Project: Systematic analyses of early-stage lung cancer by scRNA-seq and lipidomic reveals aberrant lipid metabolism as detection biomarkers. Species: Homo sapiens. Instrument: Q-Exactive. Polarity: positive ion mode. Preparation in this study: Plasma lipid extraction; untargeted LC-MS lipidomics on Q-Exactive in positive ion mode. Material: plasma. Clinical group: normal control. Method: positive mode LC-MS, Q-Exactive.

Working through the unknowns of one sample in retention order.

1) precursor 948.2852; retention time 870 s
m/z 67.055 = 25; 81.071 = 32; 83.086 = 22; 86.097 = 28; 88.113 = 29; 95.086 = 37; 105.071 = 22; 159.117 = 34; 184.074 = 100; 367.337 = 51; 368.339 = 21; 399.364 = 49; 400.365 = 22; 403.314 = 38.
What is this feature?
Small ions: 159.117 C12H15+, 105.071 C8H9+, 95.086 C7H11+, 88.113 C5H14N+, 86.097 C5H12N+, 83.086 C6H11+, 81.071 C6H9+, 67.055 C5H7+.

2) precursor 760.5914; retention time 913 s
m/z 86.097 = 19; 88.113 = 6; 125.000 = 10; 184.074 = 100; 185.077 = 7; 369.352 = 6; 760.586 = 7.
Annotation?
Likely the lipid PC 34:1 (C42H82NO8P, [M+H]+).
Annotated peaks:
86.097 C5H12N+
88.113 C5H14N+
125.000 C2H6O4P+
184.074 C5H15NO4P+
369.352 C27H45+
760.586 C42H83NO8P+ (precursor)

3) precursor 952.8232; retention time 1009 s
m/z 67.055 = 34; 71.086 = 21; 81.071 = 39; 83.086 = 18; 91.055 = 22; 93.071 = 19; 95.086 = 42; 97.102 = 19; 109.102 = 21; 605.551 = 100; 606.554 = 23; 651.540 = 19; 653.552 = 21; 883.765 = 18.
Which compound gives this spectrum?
Small ions: 109.102 C8H13+, 97.102 C7H13+, 95.086 C7H11+, 93.071 C7H9+, 91.055 C7H7+, 83.086 C6H11+, 81.071 C6H9+, 71.086 C5H11+, 67.055 C5H7+. Often a marker: 91.055 (benzyl or tropylium); isomers are possible.

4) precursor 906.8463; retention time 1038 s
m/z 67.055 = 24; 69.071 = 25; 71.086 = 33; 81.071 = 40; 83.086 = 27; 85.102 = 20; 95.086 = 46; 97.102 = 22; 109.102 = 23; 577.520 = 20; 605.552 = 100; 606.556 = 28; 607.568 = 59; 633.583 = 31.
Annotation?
Ion formula probably C57H110NO6+. The selected precursor is its M+2 isotope peak.
